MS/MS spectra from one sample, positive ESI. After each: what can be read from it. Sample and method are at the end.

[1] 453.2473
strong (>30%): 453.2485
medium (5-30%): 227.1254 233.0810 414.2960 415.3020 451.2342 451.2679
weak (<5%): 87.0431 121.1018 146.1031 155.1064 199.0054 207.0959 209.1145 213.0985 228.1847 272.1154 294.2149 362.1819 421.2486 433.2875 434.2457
Best ion formula, uncertain: C24H37O8+. Another ion of the same compound would help confirm this. It comes off at 4.6 min.

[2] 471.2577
strong (>30%): 227.1267 [C12H19O4+] 283.1533 [C15H23O5+] 453.2452 [C24H37O8+ (loss of H2O)]
medium (5-30%): 97.1025 122.1070 123.0799 [C8H11O+] 125.0589 [C7H9O2+] 171.0948 189.1676 207.1401 226.1829 228.1293 233.1414 242.0223 245.0502 245.1365 261.1131 408.2845 435.2410 453.3259 454.2635 455.2555
Best ion formula, uncertain: C24H39O9+. This scan alone may not settle the call. (p = 0.81). It comes off at 4.6 min.

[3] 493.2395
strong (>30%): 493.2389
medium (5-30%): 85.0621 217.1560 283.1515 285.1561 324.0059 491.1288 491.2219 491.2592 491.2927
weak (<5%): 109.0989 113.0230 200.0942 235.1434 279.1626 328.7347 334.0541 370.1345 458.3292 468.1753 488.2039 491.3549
Best ion formula, uncertain: C24H38NaO9+. Another ion of the same compound would help confirm this. It comes off at 4.6 min.

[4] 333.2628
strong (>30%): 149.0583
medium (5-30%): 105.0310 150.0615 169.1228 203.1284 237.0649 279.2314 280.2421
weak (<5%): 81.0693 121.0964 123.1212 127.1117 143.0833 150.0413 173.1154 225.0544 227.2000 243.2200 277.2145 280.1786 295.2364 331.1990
Best ion formula, uncertain: C18H37O5+. This scan alone may not settle the call. It comes off at 4.7 min.

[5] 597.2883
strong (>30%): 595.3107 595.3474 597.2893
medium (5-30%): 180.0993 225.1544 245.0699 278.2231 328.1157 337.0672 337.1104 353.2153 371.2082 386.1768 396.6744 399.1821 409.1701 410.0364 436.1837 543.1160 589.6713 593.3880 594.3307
Composition C28H46NaO12+; not identified further. Another ion of the same compound would help confirm this. It comes off at 4.7 min.

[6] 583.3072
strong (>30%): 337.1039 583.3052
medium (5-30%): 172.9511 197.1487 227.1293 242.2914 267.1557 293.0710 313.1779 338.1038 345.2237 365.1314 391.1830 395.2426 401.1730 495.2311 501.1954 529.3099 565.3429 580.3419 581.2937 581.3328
Best ion formula, uncertain: C28H48NaO11+. Another ion of the same compound would help confirm this. Some main peaks are unassigned, so the spectrum may be mixed. It comes off at 4.8 min.

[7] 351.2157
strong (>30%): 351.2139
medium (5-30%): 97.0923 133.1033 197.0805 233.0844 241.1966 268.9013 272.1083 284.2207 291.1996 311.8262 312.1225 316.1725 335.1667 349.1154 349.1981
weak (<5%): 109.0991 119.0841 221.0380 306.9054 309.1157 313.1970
Best ion formula, uncertain: C20H31O5+. This scan alone may not settle the call. It comes off at 4.8 min.

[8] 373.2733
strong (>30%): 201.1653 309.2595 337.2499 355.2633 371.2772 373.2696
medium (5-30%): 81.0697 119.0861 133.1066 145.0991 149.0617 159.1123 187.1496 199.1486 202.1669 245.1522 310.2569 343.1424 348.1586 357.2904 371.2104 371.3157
Composition C24H37O3+; not identified further. It comes off at 4.9 min.

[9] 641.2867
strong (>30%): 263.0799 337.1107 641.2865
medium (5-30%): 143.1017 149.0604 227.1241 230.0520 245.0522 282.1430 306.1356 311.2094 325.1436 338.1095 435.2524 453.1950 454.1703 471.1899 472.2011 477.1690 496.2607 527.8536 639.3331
Ranked ion formulas (unconfirmed): C37H41N2O8+ (score 0.11, explains 82%). It comes off at 5.1 min.

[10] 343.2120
strong (>30%): 163.0744 [C10H11O2+]
medium (5-30%): 105.0318 164.0788 317.2207 325.1986 [C18H29O5+ (loss of H2O)]
weak (<5%): 85.0652 97.0993 99.0777 147.1171 151.0786 164.0516 173.1284 175.1030 186.2267 250.1934 277.0981 296.1248 304.0478 325.2288 327.2065 340.3756 341.1884
Best ion formula, uncertain: C18H31O6+. This scan alone may not settle the call. (p = 0.83). It comes off at 5.1 min.
Ranked candidates for C18H30O6 [M+H]+: CCCC1(O)C(CC)C(=O)C(C(=O)OCC)C(C)C1C(=O)OCC 6% | COC1COC(=O)CCCC(C)C(OC)COC(=O)CC=CC1C 5% | not listed 89%

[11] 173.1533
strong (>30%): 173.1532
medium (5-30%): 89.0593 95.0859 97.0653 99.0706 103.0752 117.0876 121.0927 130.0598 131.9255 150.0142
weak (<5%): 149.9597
Composition C10H21O2+; not identified further. This scan alone may not settle the call. It comes off at 5.4 min.

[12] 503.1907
strong (>30%): 149.0595 [C9H9O2+]
medium (5-30%): 105.0342 [C7H5O+] 150.0656 163.0718 193.0872 194.0154 207.0244 293.0993 294.0225 308.1311 337.1289 [C17H21O7+] 338.1262 403.0081
weak (<5%): 99.0416 101.0497 125.0938 133.1016 [C10H13+] 151.0532 [C12H7+] 217.0792 348.1166 349.1916 390.2360
Best ion formula, uncertain: C26H31O10+. This scan alone may not settle the call. (p = 0.76). It comes off at 5.4 min.

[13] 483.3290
strong (>30%): 465.3194 [C25H46NaO6+ (loss of H2O)]
medium (5-30%): 95.0851 [C7H11+] 121.0710 135.0807 [C9H11O+] 149.0618 175.1087 [C10H16NaO+] 221.1571 235.8775 253.1405 [C12H22NaO4+] 254.1435 293.2158 294.2017 306.9518 317.2110 401.3125 423.1798 429.2969 447.3058 466.3204 467.3699 481.3465 483.3297 [C25H48NaO7+ precursor]
Best ion formula, uncertain: C25H48NaO7+. (p = 0.70). It comes off at 5.6 min.

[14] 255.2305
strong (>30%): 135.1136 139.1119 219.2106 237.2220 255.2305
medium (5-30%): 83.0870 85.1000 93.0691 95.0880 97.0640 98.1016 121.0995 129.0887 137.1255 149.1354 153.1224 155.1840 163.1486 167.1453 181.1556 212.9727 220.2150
Best ion formula, uncertain: C16H31O2+. It comes off at 5.6 min.

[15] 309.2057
strong (>30%): 165.0902 [C10H13O2+] 179.1063 [C11H15O2+] 291.1965 [C18H27O3+ (loss of H2O)]
medium (5-30%): 107.0864 164.9803 166.0951 169.1327 171.1021 [C9H15O3+] 193.1214 [C12H17O2+] 240.9119 263.1966 291.1583 292.1988 307.0916 307.2003 307.2304
weak (<5%): 105.0275 123.0255 123.0448 [C7H7O2+] 151.1118 [C10H15O+] 175.1154 291.1058
Tentatively the lipid FA 18:4;O2 (C18H28O4, [M+H]+). This scan alone may not settle the call. (p = 0.54). It comes off at 5.7 min.

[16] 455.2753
strong (>30%): 155.0102 [C3H8O5P+] 313.2737 [C19H37O3+]
medium (5-30%): 98.9850 [H4O4P+] 135.1188 154.9589 173.0230 216.0645 229.0465 [C6H14O7P+] 282.2813 314.2775 357.1427 393.2363 394.2311 436.2827 437.2881 455.2790 [C21H44O8P+ precursor]
weak (<5%): 95.0875 142.0286 198.0528 239.2333 381.2444 453.2390
Tentatively CCCCCCCCCCCCCC(=O)OCC(O)COP(=O)(O)OCC(O)CC or a related isomer (C21H43O8P, [M+H]+). Class: Glycerophospholipids. (p = 0.52). It comes off at 5.7 min.

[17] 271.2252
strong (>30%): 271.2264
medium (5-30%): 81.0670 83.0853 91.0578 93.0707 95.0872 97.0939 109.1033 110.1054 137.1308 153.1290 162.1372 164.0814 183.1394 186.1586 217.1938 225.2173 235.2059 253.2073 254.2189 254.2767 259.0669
Best ion formula, uncertain: C16H31O3+. This scan alone may not settle the call. It comes off at 5.8 min.

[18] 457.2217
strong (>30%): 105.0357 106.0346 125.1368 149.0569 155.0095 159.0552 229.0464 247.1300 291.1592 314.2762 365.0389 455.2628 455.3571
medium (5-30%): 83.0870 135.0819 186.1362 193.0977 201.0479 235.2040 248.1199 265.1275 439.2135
Best ion formula, uncertain: C26H33O7+. This scan alone may not settle the call. It comes off at 5.8 min.

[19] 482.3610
strong (>30%): 104.1070 [C5H14NO+] 184.0715 482.3583 [C24H53NO6P+ precursor]
medium (5-30%): 93.0722 123.1174 [C9H15+] 165.0957 166.0544 173.0634 189.1288 201.1404 275.2669 293.2084 313.2686 339.2912 365.1389 425.3375 [C22H50O5P+ (loss of C2H3NO)] 427.3428 479.2958 480.2012 480.2947 480.3434 480.3837
Tentatively the lipid LPC O-16:0 (C24H52NO6P, [M+H]+). This scan alone may not settle the call. (p = 0.68). It comes off at 5.9 min.

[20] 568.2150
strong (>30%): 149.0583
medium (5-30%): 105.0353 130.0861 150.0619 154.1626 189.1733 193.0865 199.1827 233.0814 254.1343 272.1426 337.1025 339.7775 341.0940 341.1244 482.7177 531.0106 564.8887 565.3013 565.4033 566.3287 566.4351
Composition C30H34NO10+; not identified further. This scan alone may not settle the call. It comes off at 5.9 min.

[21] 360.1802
strong (>30%): 163.0748 [C10H11O2+]
medium (5-30%): 105.0331 [C7H5O+] 164.0784
weak (<5%): 301.1104 343.1511
[M+NH4]+ of C20H22O5; best candidate, uncertain: Di(propylene glycol) dibenzoate, CC(COCC(C)OC(=O)c1ccccc1)OC(=O)c1ccccc1. Class: Benzene and substituted derivatives. (p = 0.51). It comes off at 6.0 min.
Ranked candidates for C20H22O5 [M+NH4]+: Di(propylene glycol) dibenzoate, CC(COCC(C)OC(=O)c1ccccc1)OC(=O)c1ccccc1 51% | 2-(2-benzoyloxypropoxy)propyl benzoate, CC(COC(=O)c1ccccc1)OCC(C)OC(=O)c1ccccc1 14% | 2-(1-benzoyloxypropan-2-yloxy)propyl benzoate, CC(COC(=O)c1ccccc1)OC(C)COC(=O)c1ccccc1 6% | 3-(3-benzoyloxypropoxy)propyl benzoate, O=C(OCCCOCCCOC(=O)c1ccccc1)c1ccccc1 4% | not listed 25%

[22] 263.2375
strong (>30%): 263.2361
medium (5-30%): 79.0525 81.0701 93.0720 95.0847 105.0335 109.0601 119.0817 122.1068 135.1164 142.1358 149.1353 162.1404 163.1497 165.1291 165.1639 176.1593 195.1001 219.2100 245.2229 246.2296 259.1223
Composition C18H31O+; not identified further. It comes off at 6.0 min.

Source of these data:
Sample origin: Homo sapiens
MS platform: maXis
This injection: material: feces
Title: Danone fermentation study
Accession: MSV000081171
